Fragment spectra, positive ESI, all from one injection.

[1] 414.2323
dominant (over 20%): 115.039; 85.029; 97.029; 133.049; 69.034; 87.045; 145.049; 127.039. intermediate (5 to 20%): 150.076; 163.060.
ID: Tentatively hexyl 6-O-pentopyranosylhexopyranoside, CCCCCCOC1OC(COC2OCC(O)C(O)C2O)C(O)C(O)C1O or a related isomer (C17H32O10, [M+NH4]+). (p = 0.53).
Peaks:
- 69.034: C4H5O+
- 85.029: C4H5O2+
- 87.045: C4H7O2+
- 97.029: C5H5O2+
- 115.039: C5H7O3+
- 127.039: C6H7O3+
- 133.049: C5H9O4+
- 145.049: C6H9O4+
- 150.076: C5H12NO4+
- 163.060: C6H11O5+
Structure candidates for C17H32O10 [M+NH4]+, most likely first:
- hexyl 6-O-pentopyranosylhexopyranoside, CCCCCCOC1OC(COC2OCC(O)C(O)C2O)C(O)C(O)C1O, p=42%
- 1-Hexanol arabinosylglucoside, CCCCCCOC1OC(COC2OC(CO)C(O)C2O)C(O)C(O)C1O, p=9%
- other, p=49%

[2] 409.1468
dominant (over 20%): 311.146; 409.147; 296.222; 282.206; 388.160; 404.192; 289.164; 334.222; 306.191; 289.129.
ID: Composition C18H26NaO9+; not identified further. This ion alone may not settle the call. Much of the strong signal is not assigned to this ion.

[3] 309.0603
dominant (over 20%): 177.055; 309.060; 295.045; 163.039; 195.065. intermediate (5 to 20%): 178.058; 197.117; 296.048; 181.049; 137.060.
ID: Composition C14H13O8+; not identified further. This scan alone may not settle the call.

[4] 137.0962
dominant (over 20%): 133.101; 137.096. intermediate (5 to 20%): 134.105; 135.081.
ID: Composition C9H13O+; not identified further. May be an in-source fragment. Much of the strong signal is not assigned to this ion.

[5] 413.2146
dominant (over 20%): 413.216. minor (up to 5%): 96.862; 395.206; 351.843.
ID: Tentative composition C19H34NaO8+. This ion alone may not settle the call.

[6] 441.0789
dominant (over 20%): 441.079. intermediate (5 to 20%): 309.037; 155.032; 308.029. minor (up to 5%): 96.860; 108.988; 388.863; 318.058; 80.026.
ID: C20H18NaO10+; most likely C20H18O10 as [M+Na]+. No structure assigned. (p = 0.80).
Peaks:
- 80.026: C5H4O+•
- 155.032: C5H8NaO4+
- 309.037: C15H10NaO6+ (C5H8O4 lost)
- 441.079: C20H18NaO10+ precursor
Structure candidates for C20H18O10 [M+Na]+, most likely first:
- Kaempferol-3-O-arabinoside, O=c1c(OC2OCC(O)C(O)C2O)c(-c2ccc(O)cc2)oc2cc(O)cc(O)c12, p=6%
- Juglanin, O=c1c(OC2OC(CO)C(O)C2O)c(-c2ccc(O)cc2)oc2cc(O)cc(O)c12, p=6%
- other, p=88%

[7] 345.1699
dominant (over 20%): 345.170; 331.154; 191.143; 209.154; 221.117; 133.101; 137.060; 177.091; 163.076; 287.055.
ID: C20H25O5+; most likely C20H24O5 as [M+H]+. No structure assigned. (p = 0.82).
Peaks:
- 133.101: C10H13+
- 137.060: C8H9O2+
- 163.076: C10H11O2+ (C10H14O3 lost)
- 177.091: C11H13O2+ (C9H12O3 lost)
- 191.143: C13H19O+ (C7H6O4 lost)
- 209.154: C13H21O2+ (C7H4O3 lost)
- 221.117: C13H17O3+ (C7H8O2 lost)
- 331.154: C19H23O5+ (CH2 lost)
- 345.170: C20H25O5+ precursor

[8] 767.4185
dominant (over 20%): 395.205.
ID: C38H64NaO14+; most likely C19H32O7 as [2M+Na]+. No structure assigned. Class: Fatty Acyls. This ion alone may not settle the call. (p = 0.85).

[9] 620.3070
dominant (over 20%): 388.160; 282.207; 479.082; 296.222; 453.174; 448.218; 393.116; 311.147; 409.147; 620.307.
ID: Tentative composition C32H46NO11+. This ion alone may not settle the call. (p = 0.67).
Peaks:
- 282.207: C16H28NO3+
- 296.222: C17H30NO3+
- 388.160: C17H26NO9+
- 448.218: C20H34NO10+ (C12H12O lost)
- 620.307: C32H46NO11+ precursor

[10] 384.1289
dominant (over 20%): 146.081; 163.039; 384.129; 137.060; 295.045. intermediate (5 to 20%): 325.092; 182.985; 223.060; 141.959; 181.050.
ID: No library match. No confident formula. Neutral losses: C8H13NO5 to 181.050. Small ions: 146.081 C6H12NO3+.

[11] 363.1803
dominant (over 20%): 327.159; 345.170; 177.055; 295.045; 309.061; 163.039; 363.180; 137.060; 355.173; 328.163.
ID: C20H27O6+; most likely C20H26O6 as [M+H]+. No structure assigned. (p = 0.77).
Peaks:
- 137.060: C8H9O2+
- 163.039: C9H7O3+
- 177.055: C10H9O3+ (C10H18O3 lost)
- 327.159: C20H23O4+ (2 H2O lost)
- 345.170: C20H25O5+ (H2O lost)
- 363.180: C20H27O6+ precursor

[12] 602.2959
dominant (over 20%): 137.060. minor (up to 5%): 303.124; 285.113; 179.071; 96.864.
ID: Tentative composition C32H44NO10+. (p = 0.73).
Peaks:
- 137.060: C8H9O2+
- 303.124: C17H19O5+

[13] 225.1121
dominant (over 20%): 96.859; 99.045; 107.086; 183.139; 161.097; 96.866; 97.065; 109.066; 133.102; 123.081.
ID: Tentative composition C12H17O4+. (p = 0.74).
Peaks:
- 97.065: C6H9O+ (C6H8O3 lost)
- 99.045: C5H7O2+ (C7H10O2 lost)
- 107.086: C8H11+ (C4H6O4 lost)
- 109.066: C7H9O+ (C5H8O3 lost)
- 123.081: C8H11O+ (C4H6O3 lost)
- 133.102: C10H13+ (C2H4O4 lost)
- 161.097: C11H13O+ (CH2O2 + H2O lost)

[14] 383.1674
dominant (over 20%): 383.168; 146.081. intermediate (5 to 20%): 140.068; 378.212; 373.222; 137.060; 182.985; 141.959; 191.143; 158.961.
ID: Tentative composition C17H28NaO8+. This scan alone may not settle the call.

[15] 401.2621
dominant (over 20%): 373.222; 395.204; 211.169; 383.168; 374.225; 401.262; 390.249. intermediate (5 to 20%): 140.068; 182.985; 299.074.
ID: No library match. No confident formula.

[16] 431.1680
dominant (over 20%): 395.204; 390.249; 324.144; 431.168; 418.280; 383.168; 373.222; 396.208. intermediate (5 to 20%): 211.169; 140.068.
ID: Tentative composition C21H28NaO8+. This ion alone may not settle the call. Much of the strong signal is not assigned to this ion.

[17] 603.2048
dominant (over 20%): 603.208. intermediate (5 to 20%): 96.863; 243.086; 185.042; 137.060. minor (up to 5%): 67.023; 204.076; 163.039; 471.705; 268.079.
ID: C28H36NaO13+; most likely C28H36O13 as [M+Na]+. No structure assigned.

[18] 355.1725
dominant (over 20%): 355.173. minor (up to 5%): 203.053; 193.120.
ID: C16H28NaO7+; most likely C16H28O7 as [M+Na]+. No structure assigned. (p = 0.99).
Peaks:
- 193.120: C10H18NaO2+ (C6H10O5 lost)
- 203.053: C6H12NaO6+ (C10H16O lost)
- 355.173: C16H28NaO7+ precursor

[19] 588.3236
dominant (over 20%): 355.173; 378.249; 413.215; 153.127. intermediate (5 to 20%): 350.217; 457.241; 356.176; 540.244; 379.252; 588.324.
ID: C26H46N5O10+; most likely C26H45N5O10 as [M+H]+. No structure assigned. Class: Carboxylic acids and derivatives. This scan alone may not settle the call. (p = 0.93).
Peaks:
- 153.127: C10H17O+
- 355.173: C13H27N2O9+
- 413.215: C16H33N2O10+ (C10H13N3 lost)
- 588.324: C26H46N5O10+ precursor
Structure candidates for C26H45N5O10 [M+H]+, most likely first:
- CCC(C)C(NC(=O)C(C)NC(=O)C(NC(C)=O)C(C)O)C(=O)NC(C(=O)NC(CCC(=O)O)C(=O)O)C(C)CC (in silico), p=14%
- other, p=86%

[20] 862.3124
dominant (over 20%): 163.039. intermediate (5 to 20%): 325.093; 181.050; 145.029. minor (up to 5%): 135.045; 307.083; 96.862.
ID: Tentative composition C41H52NO19+. (p = 0.63).
Peaks:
- 135.045: C8H7O2+
- 145.029: C9H5O2+
- 163.039: C9H7O3+
- 181.050: C9H9O4+
- 325.093: C15H17O8+

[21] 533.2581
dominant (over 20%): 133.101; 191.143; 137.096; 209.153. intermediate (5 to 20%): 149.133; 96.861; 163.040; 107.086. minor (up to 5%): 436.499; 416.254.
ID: Tentatively CC1=CC(=O)CC(C)(C)C1C=CC(C)OC1OC(CO)C(O)C(O)C1OC1OC(CO)C(O)C(O)C1O or a related isomer (C25H40O12, [M+H]+). (p = 0.50).
Peaks:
- 107.086: C8H11+
- 133.101: C10H13+
- 137.096: C9H13O+
- 149.133: C11H17+
- 163.040: C9H7O3+
- 191.143: C13H19O+
Structure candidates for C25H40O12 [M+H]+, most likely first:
- CC1=CC(=O)CC(C)(C)C1C=CC(C)OC1OC(CO)C(O)C(O)C1OC1OC(CO)C(O)C(O)C1O, p=12%
- CC1=CC(=O)CC(C)(C)C1C=CC(C)OC1OC(COC2OC(CO)C(O)C(O)C2O)C(O)C(O)C1O, p=11%
- other, p=77%

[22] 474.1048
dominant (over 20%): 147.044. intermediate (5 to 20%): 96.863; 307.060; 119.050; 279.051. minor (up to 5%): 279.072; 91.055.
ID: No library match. Tentative formulas, best first: C22H20NO11+ (72% of fragment height); C23H24NO6S2+ (72% of fragment height).

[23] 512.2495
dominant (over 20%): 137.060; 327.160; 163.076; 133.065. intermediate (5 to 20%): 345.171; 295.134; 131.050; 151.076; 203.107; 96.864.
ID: C25H38NO10+; most likely C25H34O10 as [M+NH4]+. No structure assigned. (p = 0.79).
Peaks:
- 131.050: C9H7O+
- 133.065: C9H9O+
- 137.060: C8H9O2+
- 151.076: C9H11O2+
- 163.076: C10H11O2+
- 203.107: C13H15O2+
- 345.171: C20H25O5+ (C5H13NO5 lost)
Structure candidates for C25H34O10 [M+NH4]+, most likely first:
- COc1cc(CC(CO)C(CO)Cc2ccc(OC3OCC(O)C(O)C3O)c(OC)c2)ccc1O, p=21%
- Secoisolariciresinol 9-xyloside, COc1cc(CC(CO)C(COC2OCC(O)C(O)C2O)Cc2ccc(O)c(OC)c2)ccc1O, p=6%
- COc1cc(CCC(COC2OC(CO)C(O)C(O)C2O)Cc2ccc(O)c(OC)c2)ccc1O, p=6%
- other, p=67%

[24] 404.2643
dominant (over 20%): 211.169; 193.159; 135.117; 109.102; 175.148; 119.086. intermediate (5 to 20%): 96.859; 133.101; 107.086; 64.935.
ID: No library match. No confident formula. Small ions: 135.117 C10H15+, 133.101 C10H13+, 119.086 C9H11+, 109.102 C8H13+, 107.086 C8H11+.

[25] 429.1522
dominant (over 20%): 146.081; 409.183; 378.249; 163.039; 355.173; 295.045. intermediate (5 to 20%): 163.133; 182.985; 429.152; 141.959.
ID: Tentative composition C21H26NaO8+. This scan alone may not settle the call. Much of the strong signal is not assigned to this ion.

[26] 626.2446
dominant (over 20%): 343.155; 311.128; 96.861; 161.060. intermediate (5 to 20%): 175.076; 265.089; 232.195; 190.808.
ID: Tentative composition C29H40NO14+. (p = 0.71).
Peaks:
- 161.060: C10H9O2+
- 175.076: C11H11O2+
- 265.089: C17H13O3+
- 311.128: C19H19O4+
- 343.155: C20H23O5+

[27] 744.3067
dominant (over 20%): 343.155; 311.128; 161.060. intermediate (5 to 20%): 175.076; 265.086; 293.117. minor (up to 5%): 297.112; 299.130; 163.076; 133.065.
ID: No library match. Tentative formulas, best first: C27H55NO20P+ (97% of fragment height).

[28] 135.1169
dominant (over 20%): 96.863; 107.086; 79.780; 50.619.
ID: Tentative composition C10H15+. May be an in-source fragment. Much of the strong signal is not assigned to this ion.

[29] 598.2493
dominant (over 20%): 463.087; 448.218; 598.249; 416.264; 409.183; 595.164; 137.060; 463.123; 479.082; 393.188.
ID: Composition C28H40NO13+; not identified further. This scan alone may not settle the call.

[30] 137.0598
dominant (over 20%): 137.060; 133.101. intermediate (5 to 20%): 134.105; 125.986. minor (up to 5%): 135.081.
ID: Tentative composition C8H9O2+.
